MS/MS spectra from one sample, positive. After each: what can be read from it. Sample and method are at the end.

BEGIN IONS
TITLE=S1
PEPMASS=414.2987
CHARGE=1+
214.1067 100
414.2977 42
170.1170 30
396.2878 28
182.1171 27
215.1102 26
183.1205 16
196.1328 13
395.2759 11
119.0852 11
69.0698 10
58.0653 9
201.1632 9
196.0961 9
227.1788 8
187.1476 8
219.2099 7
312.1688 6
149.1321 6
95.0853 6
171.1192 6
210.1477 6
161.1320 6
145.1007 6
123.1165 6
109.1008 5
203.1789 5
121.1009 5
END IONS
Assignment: Neutral losses: H2O to 396.2878. C26H40NO3+; most likely C26H39NO3 as [M+H]+. No structure assigned. Retention 539 s.

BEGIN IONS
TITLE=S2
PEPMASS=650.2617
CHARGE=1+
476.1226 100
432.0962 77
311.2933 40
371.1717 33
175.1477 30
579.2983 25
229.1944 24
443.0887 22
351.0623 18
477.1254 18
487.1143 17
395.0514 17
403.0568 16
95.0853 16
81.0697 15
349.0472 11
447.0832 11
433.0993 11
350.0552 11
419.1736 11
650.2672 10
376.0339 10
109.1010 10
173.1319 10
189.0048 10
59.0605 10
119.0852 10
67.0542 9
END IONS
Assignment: By mass alone: 109.1010 C8H13+, 95.0853 C7H11+, 81.0697 C6H9+. Formula: undetermined. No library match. Retention 535 s.

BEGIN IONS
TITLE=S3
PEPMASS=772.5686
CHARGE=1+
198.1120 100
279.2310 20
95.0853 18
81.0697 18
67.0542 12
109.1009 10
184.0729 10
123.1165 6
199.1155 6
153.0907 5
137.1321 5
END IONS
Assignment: By mass alone: 95.0853 C7H11+, 81.0697 C6H9+, 67.0542 C5H7+. Formula: undetermined. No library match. Retention 532 s.

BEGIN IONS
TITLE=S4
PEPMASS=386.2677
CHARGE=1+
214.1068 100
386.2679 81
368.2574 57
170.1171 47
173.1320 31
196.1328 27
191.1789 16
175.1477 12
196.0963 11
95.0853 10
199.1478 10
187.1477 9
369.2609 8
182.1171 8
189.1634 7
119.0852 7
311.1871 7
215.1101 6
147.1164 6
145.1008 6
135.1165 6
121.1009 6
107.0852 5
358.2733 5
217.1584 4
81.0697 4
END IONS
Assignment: Neutral losses: H2O to 368.2574. Fragment formulas: 368.2574 C24H34NO2+, 173.1320 C13H17+, 170.1171 C9H16NO2+. C24H36NO3+; most likely C24H35NO3 as [M+H]+. No structure assigned. Retention 532 s.

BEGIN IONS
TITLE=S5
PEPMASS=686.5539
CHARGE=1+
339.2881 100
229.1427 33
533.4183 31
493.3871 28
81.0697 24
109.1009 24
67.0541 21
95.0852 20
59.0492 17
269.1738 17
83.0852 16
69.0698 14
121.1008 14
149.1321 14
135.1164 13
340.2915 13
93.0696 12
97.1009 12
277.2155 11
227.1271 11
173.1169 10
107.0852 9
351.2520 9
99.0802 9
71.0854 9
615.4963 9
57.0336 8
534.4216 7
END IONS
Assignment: Fragment formulas: 339.2881 C21H39O3+, 229.1427 C12H21O4+. Ion formula probably C39H76NO8+. Retention 538 s.

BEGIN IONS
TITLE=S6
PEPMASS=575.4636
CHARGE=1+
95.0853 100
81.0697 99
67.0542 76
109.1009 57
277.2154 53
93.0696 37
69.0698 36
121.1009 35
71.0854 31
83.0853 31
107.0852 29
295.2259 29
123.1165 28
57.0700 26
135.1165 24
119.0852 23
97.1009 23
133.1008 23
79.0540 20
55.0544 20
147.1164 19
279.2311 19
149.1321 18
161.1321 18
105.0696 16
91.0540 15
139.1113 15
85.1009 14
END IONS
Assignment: Main product ions: 95.0853 C7H11+, 81.0697 C6H9+, 67.0542 C5H7+. Ion formula probably C36H63O5+. Retention 534 s.

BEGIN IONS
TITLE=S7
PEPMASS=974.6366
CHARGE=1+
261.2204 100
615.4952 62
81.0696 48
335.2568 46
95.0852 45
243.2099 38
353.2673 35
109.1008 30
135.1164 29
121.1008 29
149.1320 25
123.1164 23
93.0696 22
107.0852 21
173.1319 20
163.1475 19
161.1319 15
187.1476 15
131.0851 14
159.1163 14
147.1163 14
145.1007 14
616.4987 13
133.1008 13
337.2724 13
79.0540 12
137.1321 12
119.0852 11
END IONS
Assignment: By mass alone: 109.1008 C8H13+, 95.0852 C7H11+, 81.0696 C6H9+. Formula: undetermined. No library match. Retention 539 s.

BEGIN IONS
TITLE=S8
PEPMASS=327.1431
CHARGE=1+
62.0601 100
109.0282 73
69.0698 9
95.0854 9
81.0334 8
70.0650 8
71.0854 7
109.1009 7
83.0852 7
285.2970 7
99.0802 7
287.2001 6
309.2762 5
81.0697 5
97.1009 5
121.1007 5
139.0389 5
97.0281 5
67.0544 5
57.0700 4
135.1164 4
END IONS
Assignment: Composition C16H23O7+; not identified further. Much of the strong signal is not assigned to this ion. Retention 537 s.

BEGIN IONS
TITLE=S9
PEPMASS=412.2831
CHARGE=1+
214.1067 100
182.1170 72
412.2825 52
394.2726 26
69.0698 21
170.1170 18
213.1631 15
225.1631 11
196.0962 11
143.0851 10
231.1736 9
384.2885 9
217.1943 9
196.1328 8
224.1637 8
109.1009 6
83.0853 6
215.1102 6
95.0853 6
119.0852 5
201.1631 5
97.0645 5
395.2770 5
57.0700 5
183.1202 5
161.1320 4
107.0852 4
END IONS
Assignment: Neutral losses: H2O to 394.2726. Composition C26H38NO3+; not identified further. Class: Prenol lipids. Retention 542 s.

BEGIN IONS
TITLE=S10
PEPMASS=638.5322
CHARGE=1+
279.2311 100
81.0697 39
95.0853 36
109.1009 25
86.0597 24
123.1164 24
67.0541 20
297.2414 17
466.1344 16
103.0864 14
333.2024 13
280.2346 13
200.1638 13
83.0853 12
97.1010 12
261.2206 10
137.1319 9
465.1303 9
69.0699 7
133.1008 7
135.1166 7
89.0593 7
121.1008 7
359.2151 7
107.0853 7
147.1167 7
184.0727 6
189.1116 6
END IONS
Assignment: Ion formula probably C38H72NO6+. A better scan would help confirm this. Retention 534 s.
Structure candidates, most likely first: CCCCCCCCCCCCCCCCCC(=O)OCC1(CC)COC2(CC(C)(CC)N(OC(C)=O)C(C)(CC)C2C)OC1 as [M+H]+ 0.24 | CCCCCCCCCCCCC(O)C1CCC(C2CC(CCCCCCCCCCCCC3=CC(C)OC3=O)OCO2)O1 as [M+NH4]+ 0.03 | other 0.73

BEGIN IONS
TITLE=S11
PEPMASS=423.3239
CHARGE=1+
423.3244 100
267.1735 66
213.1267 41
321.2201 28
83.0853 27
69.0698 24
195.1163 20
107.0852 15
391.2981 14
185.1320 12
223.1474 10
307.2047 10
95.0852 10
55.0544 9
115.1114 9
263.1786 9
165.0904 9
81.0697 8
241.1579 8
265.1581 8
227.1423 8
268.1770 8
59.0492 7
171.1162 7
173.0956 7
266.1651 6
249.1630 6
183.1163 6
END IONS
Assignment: Neutral losses: CH4O to 391.2981. Ion formula probably C29H43O2+. Retention 542 s.

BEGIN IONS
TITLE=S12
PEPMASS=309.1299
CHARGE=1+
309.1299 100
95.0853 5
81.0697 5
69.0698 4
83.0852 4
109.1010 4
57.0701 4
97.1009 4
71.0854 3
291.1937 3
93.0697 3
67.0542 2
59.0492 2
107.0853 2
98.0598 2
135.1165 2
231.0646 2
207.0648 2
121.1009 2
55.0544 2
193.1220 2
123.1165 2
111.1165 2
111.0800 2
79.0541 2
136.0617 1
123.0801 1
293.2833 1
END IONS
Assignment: C14H22NaO6+; most likely C14H22O6 as [M+Na]+. No structure assigned. Retention 535 s.

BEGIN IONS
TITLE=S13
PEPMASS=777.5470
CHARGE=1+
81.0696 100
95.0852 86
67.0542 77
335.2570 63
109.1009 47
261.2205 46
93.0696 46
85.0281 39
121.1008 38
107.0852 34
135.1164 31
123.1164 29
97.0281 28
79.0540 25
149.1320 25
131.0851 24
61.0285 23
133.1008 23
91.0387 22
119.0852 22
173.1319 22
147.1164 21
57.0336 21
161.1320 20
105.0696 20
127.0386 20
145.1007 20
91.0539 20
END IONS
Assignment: By mass alone: 95.0852 C7H11+, 81.0696 C6H9+, 67.0542 C5H7+. Formula: undetermined. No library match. Retention 539 s.

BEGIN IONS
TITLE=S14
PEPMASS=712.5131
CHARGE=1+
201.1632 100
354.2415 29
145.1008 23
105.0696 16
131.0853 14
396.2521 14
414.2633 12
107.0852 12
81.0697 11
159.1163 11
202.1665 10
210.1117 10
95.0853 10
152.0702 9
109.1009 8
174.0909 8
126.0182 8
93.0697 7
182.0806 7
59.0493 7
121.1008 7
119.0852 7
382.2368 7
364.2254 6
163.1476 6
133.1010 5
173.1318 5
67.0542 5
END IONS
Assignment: Ion formula probably C43H70NO7+. Retention 539 s.

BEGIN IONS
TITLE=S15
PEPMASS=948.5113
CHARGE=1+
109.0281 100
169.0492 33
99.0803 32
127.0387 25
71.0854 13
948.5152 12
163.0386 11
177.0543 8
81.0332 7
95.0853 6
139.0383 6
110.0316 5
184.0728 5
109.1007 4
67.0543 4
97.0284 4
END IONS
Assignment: Main product ions: 169.0492 C8H9O4+, 163.0386 C9H7O3+, 127.0387 C6H7O3+, 109.0281 C6H5O2+, 99.0803 C6H11O+, 71.0854 C5H11+. Ion formula probably C46H78NO19+. Retention 537 s.

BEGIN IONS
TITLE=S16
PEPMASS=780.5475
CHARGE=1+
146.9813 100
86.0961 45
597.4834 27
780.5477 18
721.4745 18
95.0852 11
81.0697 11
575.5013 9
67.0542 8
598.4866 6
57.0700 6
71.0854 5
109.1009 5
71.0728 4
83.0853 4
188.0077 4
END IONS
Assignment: Neutral losses: C3H9N to 721.4745. C42H80NNaO8P+; most likely C42H80NO8P as [M+Na]+. No structure assigned. Class: Glycerophospholipids. Retention 541 s.

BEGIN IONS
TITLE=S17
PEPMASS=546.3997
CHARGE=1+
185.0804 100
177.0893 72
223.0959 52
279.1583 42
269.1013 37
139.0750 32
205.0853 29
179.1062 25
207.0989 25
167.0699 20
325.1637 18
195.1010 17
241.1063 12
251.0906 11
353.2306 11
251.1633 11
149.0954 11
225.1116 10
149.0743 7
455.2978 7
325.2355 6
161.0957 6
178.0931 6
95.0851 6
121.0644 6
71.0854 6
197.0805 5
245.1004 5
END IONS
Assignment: Ion formula probably C29H56NO8+. Retention 536 s.

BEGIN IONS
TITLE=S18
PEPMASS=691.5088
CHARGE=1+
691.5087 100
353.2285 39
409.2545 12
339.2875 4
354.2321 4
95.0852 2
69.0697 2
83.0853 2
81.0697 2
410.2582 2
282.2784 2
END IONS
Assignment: By mass alone: 95.0852 C7H11+, 83.0853 C6H11+, 69.0697 C5H9+. Ranked ion formulas (unconfirmed): C36H71N2O10+ (score 0.35, explains 96%); C39H72NaO8+ (score 0.18, explains 92%). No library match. Retention 541 s.

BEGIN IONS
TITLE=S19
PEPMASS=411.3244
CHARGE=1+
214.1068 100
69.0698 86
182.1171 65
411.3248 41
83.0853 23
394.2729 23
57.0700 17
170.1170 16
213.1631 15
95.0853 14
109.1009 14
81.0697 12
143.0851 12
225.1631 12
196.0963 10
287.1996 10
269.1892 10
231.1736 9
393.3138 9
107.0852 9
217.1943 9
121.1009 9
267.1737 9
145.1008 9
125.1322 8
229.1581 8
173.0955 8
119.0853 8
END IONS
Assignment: Composition C28H43O2+; not identified further. A better scan would help confirm this. Retention 535 s.

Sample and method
Source: Alternaria
Acquired on: Q Exactive
Run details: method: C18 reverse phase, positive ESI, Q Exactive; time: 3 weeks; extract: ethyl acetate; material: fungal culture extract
Title: Chemical and Genetic Fungal Diversity
Keywords: LCMS, ALTERNARIA
MassIVE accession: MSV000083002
